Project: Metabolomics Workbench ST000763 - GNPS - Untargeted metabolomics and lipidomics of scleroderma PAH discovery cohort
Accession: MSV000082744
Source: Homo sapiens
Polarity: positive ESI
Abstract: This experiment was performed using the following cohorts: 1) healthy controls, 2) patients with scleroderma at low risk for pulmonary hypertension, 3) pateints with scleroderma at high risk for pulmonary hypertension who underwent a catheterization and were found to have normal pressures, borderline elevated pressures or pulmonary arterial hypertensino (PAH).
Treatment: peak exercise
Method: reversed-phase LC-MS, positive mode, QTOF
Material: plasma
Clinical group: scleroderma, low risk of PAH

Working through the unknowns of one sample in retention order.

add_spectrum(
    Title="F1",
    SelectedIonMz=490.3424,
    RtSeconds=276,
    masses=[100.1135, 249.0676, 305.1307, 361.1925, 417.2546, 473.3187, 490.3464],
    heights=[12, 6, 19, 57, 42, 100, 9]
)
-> Ion formula probably C29H49NO3P+. (p = 0.64).
Chance of each structure for C29H45O3P [M+NH4]+: bis(2,4-ditert-butylphenyl) methyl phosphite, COP(Oc1ccc(C(C)(C)C)cc1C(C)(C)C)Oc1ccc(C(C)(C)C)cc1C(C)(C)C, p=0.30 | CC(C)(C)c1ccc(OP(C)(=O)Oc2ccc(C(C)(C)C)cc2C(C)(C)C)c(C(C)(C)C)c1, p=0.11 | something else, p=0.59

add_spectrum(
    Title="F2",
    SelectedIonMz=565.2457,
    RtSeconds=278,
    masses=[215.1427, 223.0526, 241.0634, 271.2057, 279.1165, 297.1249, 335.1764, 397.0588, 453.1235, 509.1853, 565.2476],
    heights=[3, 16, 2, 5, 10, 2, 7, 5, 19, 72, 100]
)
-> Ion formula probably C29H43O7P2+. (p = 0.58)

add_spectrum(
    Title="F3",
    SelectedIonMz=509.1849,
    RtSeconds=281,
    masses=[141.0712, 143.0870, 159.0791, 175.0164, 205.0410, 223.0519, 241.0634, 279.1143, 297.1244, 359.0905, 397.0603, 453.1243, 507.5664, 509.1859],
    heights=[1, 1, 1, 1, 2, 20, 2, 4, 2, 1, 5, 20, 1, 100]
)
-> Likely metal adduct ion. (p = 0.66)

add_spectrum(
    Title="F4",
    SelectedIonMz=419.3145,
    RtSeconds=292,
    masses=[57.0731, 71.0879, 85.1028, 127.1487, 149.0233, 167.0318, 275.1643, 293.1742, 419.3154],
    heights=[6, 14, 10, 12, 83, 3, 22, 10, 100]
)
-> Peaks explained: 293.1742 C17H25O4+, 275.1643 C17H23O3+, 149.0233 C8H5O3+, 127.1487 C9H19+. [M+H]+ of C26H42O4; probably Diisononyl phthalate, CC(C)CCCCCCOC(=O)c1ccccc1C(=O)OCCCCCCC(C)C or a near isomer. (p = 0.76).
Chance of each structure for C26H42O4 [M+H]+: Diisononyl phthalate, CC(C)CCCCCCOC(=O)c1ccccc1C(=O)OCCCCCCC(C)C, p=0.76 | Bis(3,5,5-trimethylhexyl) phthalate, CC(CCOC(=O)c1ccccc1C(=O)OCCC(C)CC(C)(C)C)CC(C)(C)C, p=0.08 | something else, p=0.16

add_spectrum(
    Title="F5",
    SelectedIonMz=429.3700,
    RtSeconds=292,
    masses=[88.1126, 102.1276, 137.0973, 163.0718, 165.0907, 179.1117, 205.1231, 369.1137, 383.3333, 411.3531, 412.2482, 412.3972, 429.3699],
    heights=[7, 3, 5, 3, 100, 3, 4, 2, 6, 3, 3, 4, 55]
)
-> Ion formula C29H49O2+; adduct and structure open. This scan alone may not settle the call. (p = 0.93)

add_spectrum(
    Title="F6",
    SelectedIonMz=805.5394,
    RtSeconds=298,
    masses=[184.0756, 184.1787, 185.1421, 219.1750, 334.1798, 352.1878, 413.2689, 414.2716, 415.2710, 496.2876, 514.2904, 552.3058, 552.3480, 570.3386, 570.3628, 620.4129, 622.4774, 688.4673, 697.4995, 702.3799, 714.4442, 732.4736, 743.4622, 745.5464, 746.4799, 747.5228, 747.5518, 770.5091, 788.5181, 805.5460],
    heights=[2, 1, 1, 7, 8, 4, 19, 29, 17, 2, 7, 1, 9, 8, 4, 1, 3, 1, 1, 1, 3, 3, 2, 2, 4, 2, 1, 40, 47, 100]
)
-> Losses from the precursor: NH3 to 788.5181, H2O + NH3 to 770.5091.

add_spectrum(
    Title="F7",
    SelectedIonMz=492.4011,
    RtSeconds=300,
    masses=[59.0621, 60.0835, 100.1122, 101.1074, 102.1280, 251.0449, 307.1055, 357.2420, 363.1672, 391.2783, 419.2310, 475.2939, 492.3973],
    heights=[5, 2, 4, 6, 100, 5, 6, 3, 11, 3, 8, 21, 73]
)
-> By mass alone: 102.1280 C6H16N+, 101.1074 C5H13N2+.

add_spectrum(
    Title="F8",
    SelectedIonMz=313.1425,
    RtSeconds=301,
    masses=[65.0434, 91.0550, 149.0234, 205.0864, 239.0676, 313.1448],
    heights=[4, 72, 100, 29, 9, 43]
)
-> [M+H]+ of C19H20O4; probably Benzyl butyl phthalate, CCCCOC(=O)c1ccccc1C(=O)OCc1ccccc1 or a near isomer. (p = 0.81).
Chance of each structure for C19H20O4 [M+H]+: Benzyl butyl phthalate, CCCCOC(=O)c1ccccc1C(=O)OCc1ccccc1, p=0.45 | something else, p=0.55

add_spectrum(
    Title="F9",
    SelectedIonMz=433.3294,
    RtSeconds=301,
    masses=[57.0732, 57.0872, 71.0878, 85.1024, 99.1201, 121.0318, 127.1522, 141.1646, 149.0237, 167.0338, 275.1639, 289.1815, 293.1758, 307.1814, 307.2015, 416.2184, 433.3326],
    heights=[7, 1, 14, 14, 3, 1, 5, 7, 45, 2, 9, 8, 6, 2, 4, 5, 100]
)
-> Ion C27H45O4+, likely [M+H]+ of C27H44O4; structure open. (p = 1.00).
Chance of each structure for C27H44O4 [M+H]+: 2-O-decyl 1-O-nonyl benzene-1,2-dicarboxylate, CCCCCCCCCCOC(=O)c1ccccc1C(=O)OCCCCCCCCC, p=0.30 | CC(C)CCCCCCCOC(=O)c1ccccc1C(=O)OCCCCCCC(C)C, p=0.03 | CC(CCCOC(=O)c1ccccc1C(=O)OCCC(C)CC(C)(C)C)CC(C)(C)C (in silico), p=0.03 | something else, p=0.64

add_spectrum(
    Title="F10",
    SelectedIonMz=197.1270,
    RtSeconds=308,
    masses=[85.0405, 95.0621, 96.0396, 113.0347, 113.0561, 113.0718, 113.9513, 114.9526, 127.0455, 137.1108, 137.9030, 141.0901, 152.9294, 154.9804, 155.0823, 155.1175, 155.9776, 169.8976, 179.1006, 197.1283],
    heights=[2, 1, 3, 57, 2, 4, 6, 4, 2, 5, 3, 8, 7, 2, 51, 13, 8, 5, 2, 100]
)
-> Ion C10H17N2O2+, likely [M+H]+ of C10H16N2O2; structure open. This scan alone may not settle the call. (p = 0.76)

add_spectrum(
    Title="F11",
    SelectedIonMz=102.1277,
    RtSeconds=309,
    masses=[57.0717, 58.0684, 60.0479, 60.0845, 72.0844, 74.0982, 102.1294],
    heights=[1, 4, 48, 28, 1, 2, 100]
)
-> Ion formula probably C6H16N+.

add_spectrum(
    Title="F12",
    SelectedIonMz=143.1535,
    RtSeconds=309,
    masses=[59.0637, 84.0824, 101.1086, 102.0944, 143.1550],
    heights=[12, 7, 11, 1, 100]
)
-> Ion formula probably C8H19N2+. This spectrum alone may not be enough to confirm it.

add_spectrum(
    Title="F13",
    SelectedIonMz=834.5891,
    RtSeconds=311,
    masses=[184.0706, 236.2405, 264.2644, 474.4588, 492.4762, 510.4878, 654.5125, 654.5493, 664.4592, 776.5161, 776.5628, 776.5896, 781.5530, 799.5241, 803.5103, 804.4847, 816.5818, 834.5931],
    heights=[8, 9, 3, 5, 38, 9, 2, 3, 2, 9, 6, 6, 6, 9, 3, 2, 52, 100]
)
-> Main product ions: 816.5818 C44H82NO12+, 492.4762 C32H62NO2+. A weak lead: Hex2Cer 32:1;O2, C44H83NO13, [M+H]+. (p = 0.54)

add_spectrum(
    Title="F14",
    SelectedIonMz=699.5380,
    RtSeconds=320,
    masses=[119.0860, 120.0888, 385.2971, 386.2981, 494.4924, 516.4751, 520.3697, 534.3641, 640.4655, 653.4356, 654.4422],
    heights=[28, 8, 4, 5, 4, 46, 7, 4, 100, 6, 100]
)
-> Ion C37H77N2NaO6P+, likely [M+Na]+ of C37H77N2O6P; structure open. This scan alone may not settle the call. (p = 0.88)

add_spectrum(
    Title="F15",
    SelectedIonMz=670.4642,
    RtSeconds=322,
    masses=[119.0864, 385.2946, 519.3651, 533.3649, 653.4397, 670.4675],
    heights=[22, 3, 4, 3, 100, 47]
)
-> Fragments: 653.4397 C40H61O7+, 119.0864 C9H11+. Ion C40H64NO7+, likely [M+NH4]+ of C40H60O7; structure open. (p = 0.79).
Chance of each structure for C40H60O7 [M+NH4]+: CCCCCCCCCCCCCCCCCC(=O)OCC(O)C1OC(c2ccc(C)cc2)OC2COC(c3ccc(C)cc3)OC21, p=0.30 | CCCCCCCCCCCCCCCCCC(=O)OCC(O)C1OC(c2ccc(C)c(C)c2)OC2COC(c3ccccc3)OC21 (in silico), p=0.03 | CCCCCCCCCCCCCCCC(=O)OCC(O)C1OC(c2ccc(CC)cc2)OC2COC(c3ccc(CC)cc3)OC21 (in silico), p=0.03 | something else, p=0.64
